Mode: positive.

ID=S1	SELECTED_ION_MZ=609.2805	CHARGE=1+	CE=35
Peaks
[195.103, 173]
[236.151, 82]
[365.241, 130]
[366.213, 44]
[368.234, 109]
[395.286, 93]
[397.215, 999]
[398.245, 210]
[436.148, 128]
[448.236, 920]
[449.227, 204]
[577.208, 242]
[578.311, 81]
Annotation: [M+H]+ of C33H40N2O9; best candidate, uncertain: Reserpine, COC(=O)C1C2CC3c4[nH]c5cc(OC)ccc5c4CCN3CC2CC(OC(=O)c2cc(OC)c(OC)c(OC)c2)C1OC. Observed at 0.0 min.
Peaks:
195.103 C11H15O3+
236.151 C10H22NO5+
366.213 C16H32NO8+
449.227 C23H33N2O7+
Possible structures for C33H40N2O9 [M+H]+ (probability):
Reserpine, COC(=O)C1C2CC3c4[nH]c5cc(OC)ccc5c4CCN3CC2CC(OC(=O)c2cc(OC)c(OC)c(OC)c2)C1OC, p=0.56
Methoserpidine, COC(=O)C1C2CC3c4[nH]c5ccc(OC)cc5c4CCN3CC2CC(OC(=O)c2cc(OC)c(OC)c(OC)c2)C1OC, p=0.06
not listed, p=0.38

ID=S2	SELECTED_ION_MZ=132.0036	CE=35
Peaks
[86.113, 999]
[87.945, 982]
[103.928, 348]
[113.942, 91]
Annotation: Reads as inorganic or metal-containing ion. A better scan would help confirm this. Observed at 0.0 min.

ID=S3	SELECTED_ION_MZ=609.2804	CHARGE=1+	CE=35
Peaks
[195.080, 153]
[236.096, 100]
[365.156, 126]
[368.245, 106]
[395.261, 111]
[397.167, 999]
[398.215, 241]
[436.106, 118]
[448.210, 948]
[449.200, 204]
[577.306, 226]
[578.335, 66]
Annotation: [M+H]+ of C33H40N2O9; best candidate, uncertain: Reserpine, COC(=O)C1C2CC3c4[nH]c5cc(OC)ccc5c4CCN3CC2CC(OC(=O)c2cc(OC)c(OC)c(OC)c2)C1OC. A better scan would help confirm this. Observed at 0.0 min.
Peaks:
195.080 C14H11O+
368.245 C20H34NO5+
436.106 C23H18NO8+
448.210 C27H30NO5+
Possible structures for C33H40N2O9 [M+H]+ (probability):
Reserpine, COC(=O)C1C2CC3c4[nH]c5cc(OC)ccc5c4CCN3CC2CC(OC(=O)c2cc(OC)c(OC)c(OC)c2)C1OC, p=0.50
Methoserpidine, COC(=O)C1C2CC3c4[nH]c5ccc(OC)cc5c4CCN3CC2CC(OC(=O)c2cc(OC)c(OC)c(OC)c2)C1OC, p=0.17
COC(=O)C1=C(OC)C(OC(=O)c2cc(OC)c(OC)c(OC)c2)CC2CN3CCC4c5ccc(OC)cc5NC4C3CC12, p=0.04
not listed, p=0.29

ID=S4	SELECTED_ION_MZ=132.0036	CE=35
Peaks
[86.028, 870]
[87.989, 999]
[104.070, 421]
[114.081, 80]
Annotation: Reads as inorganic or metal-containing ion. A better scan would help confirm this. Observed at 0.1 min.

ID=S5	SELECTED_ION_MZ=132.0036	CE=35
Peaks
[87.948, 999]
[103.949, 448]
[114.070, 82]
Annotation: Reads as inorganic or metal-containing ion. A better scan would help confirm this. Observed at 0.1 min.

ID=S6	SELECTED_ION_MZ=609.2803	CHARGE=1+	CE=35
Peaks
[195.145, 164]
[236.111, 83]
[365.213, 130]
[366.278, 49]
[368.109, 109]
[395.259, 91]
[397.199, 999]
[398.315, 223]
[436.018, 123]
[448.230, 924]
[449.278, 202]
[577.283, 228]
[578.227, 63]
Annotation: [M+H]+ of C33H40N2O9; best candidate, uncertain: Reserpine, COC(=O)C1C2CC3c4[nH]c5cc(OC)ccc5c4CCN3CC2CC(OC(=O)c2cc(OC)c(OC)c(OC)c2)C1OC. A better scan would help confirm this. Observed at 0.1 min.
Peaks:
236.111 C9H18NO6+
365.213 C24H29O3+
366.278 C25H36NO+
395.259 C26H35O3+
449.278 C28H37N2O3+
Possible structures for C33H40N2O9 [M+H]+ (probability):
Reserpine, COC(=O)C1C2CC3c4[nH]c5cc(OC)ccc5c4CCN3CC2CC(OC(=O)c2cc(OC)c(OC)c(OC)c2)C1OC, p=0.69
Methoserpidine, COC(=O)C1C2CC3c4[nH]c5ccc(OC)cc5c4CCN3CC2CC(OC(=O)c2cc(OC)c(OC)c(OC)c2)C1OC, p=0.12
not listed, p=0.19

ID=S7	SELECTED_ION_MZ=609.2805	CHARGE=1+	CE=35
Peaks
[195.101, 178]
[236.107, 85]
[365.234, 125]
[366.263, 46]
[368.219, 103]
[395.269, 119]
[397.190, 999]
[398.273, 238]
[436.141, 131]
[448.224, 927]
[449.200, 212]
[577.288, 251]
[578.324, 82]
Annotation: [M+H]+ of C33H40N2O9; best candidate, uncertain: Reserpine, COC(=O)C1C2CC3c4[nH]c5cc(OC)ccc5c4CCN3CC2CC(OC(=O)c2cc(OC)c(OC)c(OC)c2)C1OC. A better scan would help confirm this. Observed at 0.1 min.
Peaks:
195.101 C11H15O3+
236.107 C16H14NO+
365.234 C21H33O5+
395.269 C25H35N2O2+
397.190 C26H25N2O2+
436.141 C24H22NO7+
Possible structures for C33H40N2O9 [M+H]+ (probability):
Reserpine, COC(=O)C1C2CC3c4[nH]c5cc(OC)ccc5c4CCN3CC2CC(OC(=O)c2cc(OC)c(OC)c(OC)c2)C1OC, p=0.68
Methoserpidine, COC(=O)C1C2CC3c4[nH]c5ccc(OC)cc5c4CCN3CC2CC(OC(=O)c2cc(OC)c(OC)c(OC)c2)C1OC, p=0.12
not listed, p=0.20

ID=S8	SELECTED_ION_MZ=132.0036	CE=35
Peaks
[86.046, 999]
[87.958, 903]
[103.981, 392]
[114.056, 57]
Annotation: Reads as inorganic or metal-containing ion. A better scan would help confirm this. Observed at 0.1 min.

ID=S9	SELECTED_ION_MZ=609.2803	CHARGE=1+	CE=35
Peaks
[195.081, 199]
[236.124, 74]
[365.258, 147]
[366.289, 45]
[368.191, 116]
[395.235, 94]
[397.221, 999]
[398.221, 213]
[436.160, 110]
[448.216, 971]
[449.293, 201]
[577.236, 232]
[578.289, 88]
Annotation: [M+H]+ of C33H40N2O9; best candidate, uncertain: Reserpine, COC(=O)C1C2CC3c4[nH]c5cc(OC)ccc5c4CCN3CC2CC(OC(=O)c2cc(OC)c(OC)c(OC)c2)C1OC. A better scan would help confirm this. Observed at 0.2 min.
Peaks:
195.081 C14H11O+
365.258 C24H33N2O+
368.191 C15H30NO9+
436.160 C21H26NO9+
Possible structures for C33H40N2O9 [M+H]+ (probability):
Reserpine, COC(=O)C1C2CC3c4[nH]c5cc(OC)ccc5c4CCN3CC2CC(OC(=O)c2cc(OC)c(OC)c(OC)c2)C1OC, p=0.55
Methoserpidine, COC(=O)C1C2CC3c4[nH]c5ccc(OC)cc5c4CCN3CC2CC(OC(=O)c2cc(OC)c(OC)c(OC)c2)C1OC, p=0.17
not listed, p=0.28

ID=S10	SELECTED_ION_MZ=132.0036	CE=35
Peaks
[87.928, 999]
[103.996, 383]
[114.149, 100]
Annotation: Reads as inorganic or metal-containing ion. A better scan would help confirm this. Observed at 0.2 min.

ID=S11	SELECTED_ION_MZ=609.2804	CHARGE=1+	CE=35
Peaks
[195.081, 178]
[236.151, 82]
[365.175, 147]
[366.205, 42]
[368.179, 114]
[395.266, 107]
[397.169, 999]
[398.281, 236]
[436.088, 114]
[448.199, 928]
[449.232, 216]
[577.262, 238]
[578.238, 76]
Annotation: [M+H]+ of C33H40N2O9; best candidate, uncertain: Reserpine, COC(=O)C1C2CC3c4[nH]c5cc(OC)ccc5c4CCN3CC2CC(OC(=O)c2cc(OC)c(OC)c(OC)c2)C1OC. A better scan would help confirm this. Observed at 0.2 min.
Peaks:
195.081 C14H11O+
236.151 C10H22NO5+
365.175 C23H25O4+
366.205 C23H28NO3+
578.238 C32H36NO9+ loss of CH5N
Possible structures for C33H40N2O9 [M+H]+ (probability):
Reserpine, COC(=O)C1C2CC3c4[nH]c5cc(OC)ccc5c4CCN3CC2CC(OC(=O)c2cc(OC)c(OC)c(OC)c2)C1OC, p=0.51
Methoserpidine, COC(=O)C1C2CC3c4[nH]c5ccc(OC)cc5c4CCN3CC2CC(OC(=O)c2cc(OC)c(OC)c(OC)c2)C1OC, p=0.16
not listed, p=0.33

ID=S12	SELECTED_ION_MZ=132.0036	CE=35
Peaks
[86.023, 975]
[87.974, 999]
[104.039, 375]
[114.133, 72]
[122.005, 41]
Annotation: Reads as inorganic or metal-containing ion. A better scan would help confirm this. Observed at 0.2 min.

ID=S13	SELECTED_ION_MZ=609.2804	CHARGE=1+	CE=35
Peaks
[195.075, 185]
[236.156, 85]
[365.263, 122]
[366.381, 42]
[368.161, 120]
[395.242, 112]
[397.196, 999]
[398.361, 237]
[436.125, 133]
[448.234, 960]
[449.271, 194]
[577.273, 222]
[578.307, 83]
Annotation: [M+H]+ of C33H40N2O9; best candidate, uncertain: Reserpine, COC(=O)C1C2CC3c4[nH]c5cc(OC)ccc5c4CCN3CC2CC(OC(=O)c2cc(OC)c(OC)c(OC)c2)C1OC. A better scan would help confirm this. Observed at 0.2 min.
Peaks:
195.075 C9H11N2O3+
448.234 C24H34NO7+
449.271 C29H37O4+
Possible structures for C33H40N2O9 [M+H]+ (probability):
Reserpine, COC(=O)C1C2CC3c4[nH]c5cc(OC)ccc5c4CCN3CC2CC(OC(=O)c2cc(OC)c(OC)c(OC)c2)C1OC, p=0.69
Methoserpidine, COC(=O)C1C2CC3c4[nH]c5ccc(OC)cc5c4CCN3CC2CC(OC(=O)c2cc(OC)c(OC)c(OC)c2)C1OC, p=0.12
not listed, p=0.19

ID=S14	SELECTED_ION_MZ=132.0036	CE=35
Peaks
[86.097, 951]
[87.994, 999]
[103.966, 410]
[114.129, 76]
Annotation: Reads as inorganic or metal-containing ion. A better scan would help confirm this. Observed at 0.2 min.

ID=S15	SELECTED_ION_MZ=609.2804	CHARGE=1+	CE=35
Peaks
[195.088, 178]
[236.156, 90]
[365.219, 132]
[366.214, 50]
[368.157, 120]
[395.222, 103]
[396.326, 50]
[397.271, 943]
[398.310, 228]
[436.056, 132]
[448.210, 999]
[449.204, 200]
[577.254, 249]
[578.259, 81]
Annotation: [M+H]+ of C33H40N2O9; probably Reserpine, COC(=O)C1C2CC3c4[nH]c5cc(OC)ccc5c4CCN3CC2CC(OC(=O)c2cc(OC)c(OC)c(OC)c2)C1OC or a near isomer. A better scan would help confirm this. Observed at 0.3 min.
Peaks:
195.088 C7H15O6+
366.214 C16H32NO8+
395.222 C25H31O4+
448.210 C27H30NO5+
577.254 C32H37N2O8+ loss of CH4O
Possible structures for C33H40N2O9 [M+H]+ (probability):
Reserpine, COC(=O)C1C2CC3c4[nH]c5cc(OC)ccc5c4CCN3CC2CC(OC(=O)c2cc(OC)c(OC)c(OC)c2)C1OC, p=0.45
Methoserpidine, COC(=O)C1C2CC3c4[nH]c5ccc(OC)cc5c4CCN3CC2CC(OC(=O)c2cc(OC)c(OC)c(OC)c2)C1OC, p=0.13
COC(=O)C1C2CC3c4[nH]c5cc(CO)ccc5c4CCN3CC2CC(OC(=O)c2cc(OC)c(OC)c(OC)c2)C1OC, p=0.03
not listed, p=0.39

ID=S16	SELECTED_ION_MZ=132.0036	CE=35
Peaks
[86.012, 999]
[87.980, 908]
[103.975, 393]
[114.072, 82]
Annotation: Reads as inorganic or metal-containing ion. A better scan would help confirm this. Observed at 0.3 min.

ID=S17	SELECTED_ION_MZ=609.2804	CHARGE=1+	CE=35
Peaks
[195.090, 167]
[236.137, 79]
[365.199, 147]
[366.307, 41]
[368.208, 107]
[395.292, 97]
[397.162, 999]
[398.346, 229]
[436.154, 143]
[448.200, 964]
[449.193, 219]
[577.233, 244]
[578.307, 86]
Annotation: [M+H]+ of C33H40N2O9; best candidate, uncertain: Reserpine, COC(=O)C1C2CC3c4[nH]c5cc(OC)ccc5c4CCN3CC2CC(OC(=O)c2cc(OC)c(OC)c(OC)c2)C1OC. A better scan would help confirm this. Observed at 0.3 min.
Peaks:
195.090 C13H11N2+
368.208 C19H30NO6+
Possible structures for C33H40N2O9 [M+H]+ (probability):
Reserpine, COC(=O)C1C2CC3c4[nH]c5cc(OC)ccc5c4CCN3CC2CC(OC(=O)c2cc(OC)c(OC)c(OC)c2)C1OC, p=0.57
Methoserpidine, COC(=O)C1C2CC3c4[nH]c5ccc(OC)cc5c4CCN3CC2CC(OC(=O)c2cc(OC)c(OC)c(OC)c2)C1OC, p=0.19
not listed, p=0.24

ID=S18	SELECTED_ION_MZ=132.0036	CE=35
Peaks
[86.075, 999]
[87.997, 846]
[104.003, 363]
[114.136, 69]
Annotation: Reads as inorganic or metal-containing ion. A better scan would help confirm this. Observed at 0.3 min.

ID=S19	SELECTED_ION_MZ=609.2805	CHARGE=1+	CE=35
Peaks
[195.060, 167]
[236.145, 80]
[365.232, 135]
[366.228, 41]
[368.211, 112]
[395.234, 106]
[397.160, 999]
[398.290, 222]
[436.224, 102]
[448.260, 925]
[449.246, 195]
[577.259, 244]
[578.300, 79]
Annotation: Tentatively Reserpine, COC(=O)C1C2CC3c4[nH]c5cc(OC)ccc5c4CCN3CC2CC(OC(=O)c2cc(OC)c(OC)c(OC)c2)C1OC or a related isomer (C33H40N2O9, [M+H]+). Observed at 0.3 min.
Peaks:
195.060 C5H11N2O6+
236.145 C17H18N+
365.232 C21H33O5+
366.228 C20H32NO5+
397.160 C18H25N2O8+
577.259 C32H37N2O8+ loss of CH4O
Possible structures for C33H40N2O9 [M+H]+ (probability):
Reserpine, COC(=O)C1C2CC3c4[nH]c5cc(OC)ccc5c4CCN3CC2CC(OC(=O)c2cc(OC)c(OC)c(OC)c2)C1OC, p=0.32
not listed, p=0.68

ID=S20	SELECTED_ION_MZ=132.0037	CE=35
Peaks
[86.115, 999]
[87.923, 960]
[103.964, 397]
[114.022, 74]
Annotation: Reads as inorganic or metal-containing ion. A better scan would help confirm this. Observed at 0.3 min.

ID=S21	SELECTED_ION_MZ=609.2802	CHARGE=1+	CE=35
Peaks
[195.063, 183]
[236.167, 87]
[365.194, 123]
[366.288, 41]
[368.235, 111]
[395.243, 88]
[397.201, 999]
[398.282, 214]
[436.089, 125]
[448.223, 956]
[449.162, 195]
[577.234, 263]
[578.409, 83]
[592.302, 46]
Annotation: [M+H]+ of C33H40N2O9; best candidate, uncertain: Reserpine, COC(=O)C1C2CC3c4[nH]c5cc(OC)ccc5c4CCN3CC2CC(OC(=O)c2cc(OC)c(OC)c(OC)c2)C1OC. A better scan would help confirm this. Observed at 0.3 min.
Peaks:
195.063 C5H11N2O6+
236.167 C14H22NO2+
398.282 C29H36N+
449.162 C26H25O7+
Possible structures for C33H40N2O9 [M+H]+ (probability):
Reserpine, COC(=O)C1C2CC3c4[nH]c5cc(OC)ccc5c4CCN3CC2CC(OC(=O)c2cc(OC)c(OC)c(OC)c2)C1OC, p=0.67
Methoserpidine, COC(=O)C1C2CC3c4[nH]c5ccc(OC)cc5c4CCN3CC2CC(OC(=O)c2cc(OC)c(OC)c(OC)c2)C1OC, p=0.11
not listed, p=0.22

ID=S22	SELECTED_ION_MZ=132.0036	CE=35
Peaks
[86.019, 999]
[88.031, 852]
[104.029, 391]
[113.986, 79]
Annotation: Reads as inorganic or metal-containing ion. A better scan would help confirm this. Observed at 0.3 min.

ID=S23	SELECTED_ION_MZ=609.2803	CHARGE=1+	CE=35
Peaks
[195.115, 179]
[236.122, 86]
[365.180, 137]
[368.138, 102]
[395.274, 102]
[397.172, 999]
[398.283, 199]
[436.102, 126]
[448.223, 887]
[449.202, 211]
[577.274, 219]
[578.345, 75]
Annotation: [M+H]+ of C33H40N2O9; best candidate, uncertain: Reserpine, COC(=O)C1C2CC3c4[nH]c5cc(OC)ccc5c4CCN3CC2CC(OC(=O)c2cc(OC)c(OC)c(OC)c2)C1OC. A better scan would help confirm this. Observed at 0.4 min.
Peaks:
195.115 C15H15+
365.180 C16H29O9+
395.274 C30H35+
398.283 C29H36N+
436.102 C23H18NO8+
Possible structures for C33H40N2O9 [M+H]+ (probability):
Reserpine, COC(=O)C1C2CC3c4[nH]c5cc(OC)ccc5c4CCN3CC2CC(OC(=O)c2cc(OC)c(OC)c(OC)c2)C1OC, p=0.69
Methoserpidine, COC(=O)C1C2CC3c4[nH]c5ccc(OC)cc5c4CCN3CC2CC(OC(=O)c2cc(OC)c(OC)c(OC)c2)C1OC, p=0.12
not listed, p=0.19

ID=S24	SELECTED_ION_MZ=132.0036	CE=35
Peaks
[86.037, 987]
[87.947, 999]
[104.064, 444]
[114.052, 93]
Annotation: Reads as inorganic or metal-containing ion. A better scan would help confirm this. Observed at 0.4 min.

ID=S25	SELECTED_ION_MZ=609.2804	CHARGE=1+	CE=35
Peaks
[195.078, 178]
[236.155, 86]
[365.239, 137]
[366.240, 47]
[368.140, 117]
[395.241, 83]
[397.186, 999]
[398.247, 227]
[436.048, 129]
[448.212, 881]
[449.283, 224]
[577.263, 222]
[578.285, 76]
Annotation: [M+H]+ of C33H40N2O9; best candidate, uncertain: Reserpine, COC(=O)C1C2CC3c4[nH]c5cc(OC)ccc5c4CCN3CC2CC(OC(=O)c2cc(OC)c(OC)c(OC)c2)C1OC. A better scan would help confirm this. Observed at 0.4 min.
Peaks:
195.078 C9H11N2O3+
397.186 C20H29O8+
398.247 C28H32NO+
448.212 C27H30NO5+
449.283 C28H37N2O3+
Possible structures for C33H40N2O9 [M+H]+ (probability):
Reserpine, COC(=O)C1C2CC3c4[nH]c5cc(OC)ccc5c4CCN3CC2CC(OC(=O)c2cc(OC)c(OC)c(OC)c2)C1OC, p=0.50
Methoserpidine, COC(=O)C1C2CC3c4[nH]c5ccc(OC)cc5c4CCN3CC2CC(OC(=O)c2cc(OC)c(OC)c(OC)c2)C1OC, p=0.17
not listed, p=0.33

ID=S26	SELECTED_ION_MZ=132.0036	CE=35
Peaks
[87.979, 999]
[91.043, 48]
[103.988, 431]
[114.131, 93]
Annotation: Reads as inorganic or metal-containing ion. A better scan would help confirm this. Observed at 0.4 min.

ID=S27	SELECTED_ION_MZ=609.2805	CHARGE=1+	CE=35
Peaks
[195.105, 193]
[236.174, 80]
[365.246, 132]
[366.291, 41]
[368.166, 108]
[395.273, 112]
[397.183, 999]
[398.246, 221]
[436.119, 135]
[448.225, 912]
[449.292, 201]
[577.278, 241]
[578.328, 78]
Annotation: [M+H]+ of C33H40N2O9; best candidate, uncertain: Reserpine, COC(=O)C1C2CC3c4[nH]c5cc(OC)ccc5c4CCN3CC2CC(OC(=O)c2cc(OC)c(OC)c(OC)c2)C1OC. A better scan would help confirm this. Observed at 0.4 min.
Peaks:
368.166 C25H22NO2+
398.246 C28H32NO+
448.225 C31H30NO2+
Possible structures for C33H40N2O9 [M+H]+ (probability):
Reserpine, COC(=O)C1C2CC3c4[nH]c5cc(OC)ccc5c4CCN3CC2CC(OC(=O)c2cc(OC)c(OC)c(OC)c2)C1OC, p=0.51
Methoserpidine, COC(=O)C1C2CC3c4[nH]c5ccc(OC)cc5c4CCN3CC2CC(OC(=O)c2cc(OC)c(OC)c(OC)c2)C1OC, p=0.17
not listed, p=0.32

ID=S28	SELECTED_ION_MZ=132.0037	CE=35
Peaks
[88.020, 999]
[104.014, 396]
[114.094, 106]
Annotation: Reads as inorganic or metal-containing ion. A better scan would help confirm this. Observed at 0.4 min.

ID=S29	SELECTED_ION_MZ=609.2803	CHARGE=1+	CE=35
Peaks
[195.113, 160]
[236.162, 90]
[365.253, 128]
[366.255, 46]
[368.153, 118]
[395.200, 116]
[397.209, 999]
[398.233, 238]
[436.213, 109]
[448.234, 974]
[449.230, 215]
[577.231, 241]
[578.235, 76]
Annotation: [M+H]+ of C33H40N2O9; best candidate, uncertain: Reserpine, COC(=O)C1C2CC3c4[nH]c5cc(OC)ccc5c4CCN3CC2CC(OC(=O)c2cc(OC)c(OC)c(OC)c2)C1OC. Observed at 0.5 min.
Peaks:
195.113 C10H15N2O2+
398.233 C24H32NO4+
436.213 C26H30NO5+
448.234 C24H34NO7+
Possible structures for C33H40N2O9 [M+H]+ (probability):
Reserpine, COC(=O)C1C2CC3c4[nH]c5cc(OC)ccc5c4CCN3CC2CC(OC(=O)c2cc(OC)c(OC)c(OC)c2)C1OC, p=0.56
not listed, p=0.44

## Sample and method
Organism listed for the study: Cucurbita maxima
Mass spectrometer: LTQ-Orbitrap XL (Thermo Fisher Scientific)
Sample: tissue: fruit; isolate: KDRI2022_SE67_CM0001; treatment: boiled
Title: LC-MS analysis of boiled squash
